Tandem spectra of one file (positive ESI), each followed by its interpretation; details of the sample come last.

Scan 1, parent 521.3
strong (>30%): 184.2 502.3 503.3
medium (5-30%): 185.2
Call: Ion formula probably C26H51NO7P+. What was isolated is the M+1 isotope of that ion. It comes off at 2591 s. CE 35.

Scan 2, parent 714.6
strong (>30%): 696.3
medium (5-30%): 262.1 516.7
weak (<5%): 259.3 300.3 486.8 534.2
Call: Ion formula probably C40H76NO9+. The call may need more than this one scan. It comes off at 2597 s. CE 35.

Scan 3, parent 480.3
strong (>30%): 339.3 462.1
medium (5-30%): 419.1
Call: Ion formula probably C23H47NO7P+. A better scan would help confirm this. It comes off at 2624 s. CE 35.

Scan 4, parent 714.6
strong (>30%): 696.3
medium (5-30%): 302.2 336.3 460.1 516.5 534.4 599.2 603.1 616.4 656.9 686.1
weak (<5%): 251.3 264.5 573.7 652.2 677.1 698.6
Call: Ion formula probably C40H76NO9+. The call may need more than this one scan. It comes off at 2610 s. CE 35.

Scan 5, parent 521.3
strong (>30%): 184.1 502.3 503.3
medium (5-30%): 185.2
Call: A weak lead: LPC 18:2, C26H51NO7P, [M]+. What was isolated is the M+1 isotope of that ion. Confidence 0.67. It comes off at 2584 s. CE 35.

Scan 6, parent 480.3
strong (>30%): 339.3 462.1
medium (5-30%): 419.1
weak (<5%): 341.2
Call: Ion formula probably C23H47NO7P+. A better scan would help confirm this. It comes off at 2623 s. CE 35.

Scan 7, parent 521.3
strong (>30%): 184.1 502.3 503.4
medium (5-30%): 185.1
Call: Ion formula probably C26H51NO7P+. What was isolated is the M+1 isotope of that ion. Confidence 0.70. It comes off at 2595 s. CE 35.

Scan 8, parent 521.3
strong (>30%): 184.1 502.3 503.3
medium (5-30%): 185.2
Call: Ion formula probably C26H51NO7P+. What was isolated is the M+1 isotope of that ion. It comes off at 2592 s. CE 35.

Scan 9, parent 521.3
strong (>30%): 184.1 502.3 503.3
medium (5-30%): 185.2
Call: Ion formula probably C26H51NO7P+. What was isolated is the M+1 isotope of that ion. It comes off at 2582 s. CE 35.

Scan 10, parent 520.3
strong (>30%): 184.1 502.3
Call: Ion formula probably C26H51NO7P+. A better scan would help confirm this. It comes off at 2580 s. CE 35.

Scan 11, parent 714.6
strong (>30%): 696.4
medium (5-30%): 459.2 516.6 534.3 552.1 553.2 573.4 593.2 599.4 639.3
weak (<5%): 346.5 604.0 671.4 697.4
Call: Ion formula probably C40H76NO9+. The call may need more than this one scan. It comes off at 2604 s. CE 35.

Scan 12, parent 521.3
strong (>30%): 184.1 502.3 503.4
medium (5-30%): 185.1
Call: Ion formula probably C26H51NO7P+. What was isolated is the M+1 isotope of that ion. It comes off at 2589 s. CE 35.

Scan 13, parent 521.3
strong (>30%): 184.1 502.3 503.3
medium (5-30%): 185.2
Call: Ion formula probably C26H51NO7P+. What was isolated is the M+1 isotope of that ion. It comes off at 2579 s. CE 35.

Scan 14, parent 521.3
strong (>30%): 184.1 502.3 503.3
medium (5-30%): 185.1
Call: Ion formula probably C26H51NO7P+. What was isolated is the M+1 isotope of that ion. It comes off at 2587 s. CE 35.

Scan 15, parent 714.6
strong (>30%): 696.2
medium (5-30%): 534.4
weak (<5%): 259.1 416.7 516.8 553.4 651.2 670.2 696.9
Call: Ion formula probably C40H76NO9+. The call may need more than this one scan. It comes off at 2594 s. CE 35.

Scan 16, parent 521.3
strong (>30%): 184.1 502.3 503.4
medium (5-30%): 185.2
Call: Ion formula probably C26H51NO7P+. What was isolated is the M+1 isotope of that ion. It comes off at 2581 s. CE 35.

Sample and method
Source given for the study: Spinacia oleracea
Mass spectrometer: LTQ-FT (Thermo Fisher Scientific)
Sample: organism: Spinacia oleracea; cultivar: Kanaji; tissue: leaf; treatment: UV cut film
